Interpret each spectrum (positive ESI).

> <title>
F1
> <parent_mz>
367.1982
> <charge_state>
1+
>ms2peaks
70.0655 | 9243 = C4H8N+; 98.0602 | 1311 = C5H8NO+; 116.0708 | 856 = C5H10NO2+
126.0551 | 1782 = C6H8NO2+; 127.0867 | 10000 = C6H11N2O+; 155.0817 | 8101 = C7H11N2O2+
167.1185 | 444 = C9H15N2O+; 173.0923 | 3240 = C7H13N2O3+; 195.1126 | 901 = C10H15N2O2+
205.0978 | 344; 213.1236 | 5981 = C10H17N2O3+; 252.1347 | 2035 = C12H18N3O3+
270.1451 | 2920 = C12H20N3O4+; 367.1971 | 2864 = C17H27N4O5+ (precursor)
//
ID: Tentatively NCC(=O)N1CCCC1C(=O)N1CCCC1C(=O)N1CCCC1C(=O)O or a related isomer (C17H26N4O5, [M+H]+). Retention 0.7 min.
Possible structures for C17H26N4O5 [M+H]+ (probability): NCC(=O)N1CCCC1C(=O)N1CCCC1C(=O)N1CCCC1C(=O)O (0.64); not listed (0.36)

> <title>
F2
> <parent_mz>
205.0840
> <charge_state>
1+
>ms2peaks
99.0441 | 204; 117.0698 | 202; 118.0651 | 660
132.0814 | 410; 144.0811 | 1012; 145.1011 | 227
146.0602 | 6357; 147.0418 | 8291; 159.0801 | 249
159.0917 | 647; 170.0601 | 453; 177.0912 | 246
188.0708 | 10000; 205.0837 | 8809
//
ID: Best ion formula, uncertain: C10H14NaO3+. This scan alone may not settle the call. Much of the strong signal is not assigned to this ion. Retention 1.2 min.

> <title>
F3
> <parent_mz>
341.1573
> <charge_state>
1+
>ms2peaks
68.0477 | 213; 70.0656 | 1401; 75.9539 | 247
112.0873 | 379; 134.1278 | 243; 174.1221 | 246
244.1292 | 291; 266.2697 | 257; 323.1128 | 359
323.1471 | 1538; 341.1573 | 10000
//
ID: Precursor loses H2O to 323.1471. Candidate ion formulas, none certain: C13H21N6O5+ 0.81. If right, neutral C13H20N6O5, [M+H]+. If C13H21N6O5+: fragment formulas: 323.1471 C13H19N6O4+, 244.1292 C10H18N3O4+, 112.0873 C5H10N3+, 70.0656 C4H8N+. Retention 1.4 min.

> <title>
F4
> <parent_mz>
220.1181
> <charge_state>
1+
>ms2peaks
90.0551 | 10000 = C3H8NO2+; 103.0755 | 1176 = C5H11O2+; 116.0347 | 1571 = C4H6NO3+
121.0648 | 1469 = C8H9O+; 125.0597 | 1396 = C7H9O2+; 139.0758 | 1261 = C8H11O2+
143.0705 | 1584 = C7H11O3+; 158.1179 | 1964 = C8H16NO2+; 167.0704 | 2247 = C9H11O3+
184.0968 | 1934 = C9H14NO3+; 185.0810 | 4653 = C9H13O4+; 202.1073 | 3516 = C9H16NO4+
203.0911 | 1238 = C9H15O5+; 220.1171 | 3169 = C9H18NO5+ (precursor)
//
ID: Tentatively pantothenic acid, CC(C)(CO)C(O)C(=O)NCCC(=O)O (C9H17NO5, [M+H]+). Retention 0.8 min.
Possible structures for C9H17NO5 [M+H]+ (probability): pantothenic acid, CC(C)(CO)C(O)C(=O)NCCC(=O)O (0.54); CC(C)(CO)C(O)C(=O)OCCC(N)=O (0.13); 4-(3-aminopropanoyloxy)-2-hydroxy-3,3-dimethylbutanoic acid, CC(C)(COC(=O)CCN)C(O)C(=O)O (0.05); 3-[(2,4-dihydroxy-4-methylpentanoyl)amino]propanoic acid, CC(C)(O)CC(O)C(=O)NCCC(=O)O (0.04); not listed (0.24)

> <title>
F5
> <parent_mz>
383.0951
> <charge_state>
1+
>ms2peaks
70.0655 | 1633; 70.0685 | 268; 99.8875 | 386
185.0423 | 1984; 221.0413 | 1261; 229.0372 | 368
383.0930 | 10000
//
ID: Precursor loses C6H10O5 to 221.0413. Low-mass fragments fit 70.0655 C4H8N+. Retention 1.2 min.

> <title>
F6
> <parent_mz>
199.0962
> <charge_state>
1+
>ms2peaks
93.0700 | 2335 = C7H9+; 95.0493 | 10000 = C6H7O+; 99.0806 | 2551 = C6H11O+
109.0650 | 3625 = C7H9O+; 111.0806 | 1954 = C7H11O+; 135.0806 | 4656 = C9H11O+
139.0755 | 3577 = C8H11O2+; 141.0547 | 4624 = C7H9O3+; 149.0237 | 6602
153.0548 | 2190 = C8H9O3+; 153.0912 | 5107 = C9H13O2+; 181.0498 | 2864
181.0857 | 2084 = C10H13O3+; 199.0946 | 4680 = C10H15O4+ (precursor)
//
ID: C10H15O4+; most likely C10H14O4 as [M+H]+. No structure assigned. Retention 0.9 min.

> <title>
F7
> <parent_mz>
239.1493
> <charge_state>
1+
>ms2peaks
89.0599 | 10000 = C4H9O2+ (*CCOCCO); 107.0705 | 343; 111.0807 | 218
133.0861 | 4124 = C6H13O3+ (*CCOCCOCCO); 151.0970 | 261; 175.0754 | 237
177.1123 | 340; 179.0700 | 640; 182.0810 | 245
193.0858 | 353; 195.1231 | 233; 203.0708 | 251
221.0804 | 533; 239.1482 | 726 = C10H23O6+ (precursor)
//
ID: Likely pentaethylene glycol, OCCOCCOCCOCCOCCO (C10H22O6, [M+H]+). Retention 1.2 min.
Possible structures for C10H22O6 [M+H]+ (probability): pentaethylene glycol, OCCOCCOCCOCCOCCO (0.88); not listed (0.12)

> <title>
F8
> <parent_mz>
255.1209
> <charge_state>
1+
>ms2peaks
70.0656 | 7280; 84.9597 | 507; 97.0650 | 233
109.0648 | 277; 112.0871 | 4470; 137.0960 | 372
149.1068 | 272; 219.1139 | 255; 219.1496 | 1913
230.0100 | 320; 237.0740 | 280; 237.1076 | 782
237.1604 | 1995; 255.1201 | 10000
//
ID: Low-mass fragments fit 137.0960 C9H13O+, 112.0871 C5H10N3+, 70.0656 C4H8N+. Candidate ion formulas, none certain: C9H15N6O3+ 0.24. Retention 1.1 min.

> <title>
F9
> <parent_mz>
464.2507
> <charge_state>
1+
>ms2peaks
70.0656 | 7300 = C4H8N+; 98.0603 | 5278 = C5H8NO+; 126.0552 | 6641 = C6H8NO2+
127.0869 | 1747 = C6H11N2O+; 155.0815 | 2976 = C7H11N2O2+; 167.1182 | 1263 = C9H15N2O+
173.0925 | 9863 = C7H13N2O3+; 195.1133 | 4053 = C10H15N2O2+; 213.1237 | 1439 = C10H17N2O3+
252.1340 | 685 = C12H18N3O3+; 270.1455 | 10000 = C12H20N3O4+; 310.1761 | 2507 = C15H24N3O4+
367.1983 | 4150 = C17H27N4O5+; 464.2550 | 4810 = C22H34N5O6+ (precursor)
//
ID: [M+H]+ of C22H33N5O6; probably O=C(O)CNC(=O)C1CCCN1C(=O)C1CCCN1C(=O)C1CCCN1C(=O)C1CCCN1 or a near isomer. Retention 1.1 min.
Possible structures for C22H33N5O6 [M+H]+ (probability): O=C(O)CNC(=O)C1CCCN1C(=O)C1CCCN1C(=O)C1CCCN1C(=O)C1CCCN1 (0.74); not listed (0.26)

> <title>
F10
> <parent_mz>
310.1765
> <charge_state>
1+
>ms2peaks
70.0655 | 7529 = C4H8N+; 98.0602 | 1761 = C5H8NO+; 116.0707 | 1945 = C5H10NO2+
126.0551 | 2366 = C6H8NO2+; 167.1182 | 554 = C9H15N2O+; 195.1130 | 1501 = C10H15N2O2+
213.1237 | 10000 = C10H17N2O3+; 310.1765 | 4136 = C15H24N3O4+ (precursor)
//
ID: [M+H]+ of C15H23N3O4; probably Pro-Pro-Pro, O=C(O)C1CCCN1C(=O)C1CCCN1C(=O)C1CCCN1 or a near isomer. Retention 0.7 min.
Possible structures for C15H23N3O4 [M+H]+ (probability): Pro-Pro-Pro, O=C(O)C1CCCN1C(=O)C1CCCN1C(=O)C1CCCN1 (0.79); not listed (0.21)

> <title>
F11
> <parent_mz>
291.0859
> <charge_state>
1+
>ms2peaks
70.0655 | 401; 119.0491 | 338; 123.0442 | 5679 = C7H7O2+
139.0391 | 10000 = C7H7O3+; 147.0443 | 1760 = C9H7O2+; 151.0391 | 327
161.0598 | 278; 165.0551 | 1613 = C9H9O3+; 167.0450 | 610
185.0565 | 483; 207.0660 | 1249 = C11H11O4+; 259.1155 | 5962
259.1411 | 388; 291.0875 | 706 = C15H15O6+ (precursor)
//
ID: Likely epicatechin, Oc1cc(O)c2c(c1)OC(c1ccc(O)c(O)c1)C(O)C2 (C15H14O6, [M+H]+). Retention 1.3 min.
Possible structures for C15H14O6 [M+H]+ (probability): epicatechin, Oc1cc(O)c2c(c1)OC(c1ccc(O)c(O)c1)C(O)C2 (0.81); not listed (0.19)

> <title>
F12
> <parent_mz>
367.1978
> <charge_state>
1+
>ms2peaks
70.0656 | 7183 = C4H8N+; 98.0602 | 225; 116.0709 | 724 = C5H10NO2+
126.0552 | 289; 127.0868 | 10000 = C6H11N2O+; 155.0817 | 8555 = C7H11N2O2+
173.0927 | 332; 195.1128 | 325; 205.0974 | 363
213.1237 | 6479 = C10H17N2O3+; 235.1089 | 285; 252.1345 | 2241 = C12H18N3O3+
270.1449 | 406 = C12H20N3O4+; 367.1966 | 1326 = C17H27N4O5+ (precursor)
//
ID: Tentatively NCC(=O)N1CCCC1C(=O)N1CCCC1C(=O)N1CCCC1C(=O)O or a related isomer (C17H26N4O5, [M+H]+). Likely class: Polypeptides. Retention 0.9 min.
Possible structures for C17H26N4O5 [M+H]+ (probability): NCC(=O)N1CCCC1C(=O)N1CCCC1C(=O)N1CCCC1C(=O)O (0.65); not listed (0.35)

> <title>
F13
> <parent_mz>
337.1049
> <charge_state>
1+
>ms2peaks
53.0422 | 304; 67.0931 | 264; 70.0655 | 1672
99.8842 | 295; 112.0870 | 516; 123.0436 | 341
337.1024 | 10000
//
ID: Low-mass fragments fit 112.0870 C5H10N3+, 70.0655 C4H8N+. Candidate ion formulas, none certain: C16H13N6O3+ 0.14. Retention 1.2 min.

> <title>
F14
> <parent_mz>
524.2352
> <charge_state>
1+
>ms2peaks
86.0966 | 7715 = C5H12N+; 88.0397 | 585 = C3H6NO2+; 133.0611 | 1831 = C4H9N2O3+
136.0759 | 10000 = C8H10NO+; 185.0564 | 414 = C7H9N2O4+; 213.0515 | 657 = C8H9N2O5+
230.0774 | 1224 = C8H12N3O5+; 231.0618 | 1484 = C8H11N2O6+; 248.0879 | 3286 = C8H14N3O6+
249.1603 | 4365 = C14H21N2O2+; 251.1020 | 483; 277.1551 | 1000 = C15H21N2O3+
279.0987 | 512 = C13H15N2O5+; 392.1804 | 1009 = C16H28N2O9+•
//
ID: C23H34N5O9+; most likely C23H33N5O9 as [M+H]+. No structure assigned. Likely class: Polypeptides. Retention 0.7 min.
Possible structures for C23H33N5O9 [M+H]+ (probability): CCC(C)C(N)C(=O)NC(Cc1ccc(O)cc1)C(=O)NC(CC(=O)O)C(=O)NC(CC(N)=O)C(=O)O (in silico) (0.07); CC(C)CC(N)C(=O)NC(Cc1ccc(O)cc1)C(=O)NC(CC(=O)O)C(=O)NC(CC(N)=O)C(=O)O (in silico) (0.06); not listed (0.87)

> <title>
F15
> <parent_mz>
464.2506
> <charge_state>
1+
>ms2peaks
70.0656 | 8906 = C4H8N+; 98.0602 | 3008 = C5H8NO+; 126.0551 | 6118 = C6H8NO2+
127.0866 | 6113 = C6H11N2O+; 155.0816 | 10000 = C7H11N2O2+; 167.1183 | 1256 = C9H15N2O+
173.0923 | 4719 = C7H13N2O3+; 195.1133 | 3132 = C10H15N2O2+; 213.1236 | 5503 = C10H17N2O3+
252.1347 | 2744 = C12H18N3O3+; 270.1453 | 6621 = C12H20N3O4+; 310.1767 | 7461 = C15H24N3O4+
367.1983 | 1847 = C17H27N4O5+; 464.2523 | 4915 = C22H34N5O6+ (precursor)
//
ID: Tentatively O=C(O)CNC(=O)C1CCCN1C(=O)C1CCCN1C(=O)C1CCCN1C(=O)C1CCCN1 or a related isomer (C22H33N5O6, [M+H]+). Likely class: Polypeptides. Retention 0.9 min.
Possible structures for C22H33N5O6 [M+H]+ (probability): O=C(O)CNC(=O)C1CCCN1C(=O)C1CCCN1C(=O)C1CCCN1C(=O)C1CCCN1 (0.70); not listed (0.30)

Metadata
Source: Homo sapiens
Instrument: Q Exactive
Study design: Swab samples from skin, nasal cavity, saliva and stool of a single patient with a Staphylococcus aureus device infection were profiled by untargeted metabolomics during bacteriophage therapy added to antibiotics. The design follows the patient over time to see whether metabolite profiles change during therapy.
Time: day 25
Extract: methanol-water (4:1)
Material: saliva swab
Method: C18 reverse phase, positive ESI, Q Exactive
Treatment: bacteriophage therapy with antibiotics
Clinical group: Staphylococcus aureus device infection
Title: Bacteriophage
